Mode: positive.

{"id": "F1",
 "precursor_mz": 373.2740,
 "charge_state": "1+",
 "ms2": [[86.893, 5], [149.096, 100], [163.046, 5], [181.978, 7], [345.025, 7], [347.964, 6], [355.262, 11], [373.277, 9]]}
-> Best ion formula, uncertain: C24H37O3+. Confidence 0.84. Elutes at 6.5 min.
Candidates for C24H36O3 [M+H]+, with the chance of each: C=CC(C)(CCC=C(C)C)OCC(=O)c1cc(C(C)C)c(O)c(C(C)C)c1 (9%) | C=CC(C)(CCC=C(C)C)OCC(=O)c1cc(CCC)c(O)c(CCC)c1 (3%) | none of these (88%)

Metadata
Organism or sample type: Rattus norvegicus
MS platform: Q Exactive
Preparation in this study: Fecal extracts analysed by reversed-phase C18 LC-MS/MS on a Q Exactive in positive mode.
Setting: chronic disruption of rhythms
Treatment: control diet
Material: feces
Data set: ONR Primary - Rat - fecal
Repository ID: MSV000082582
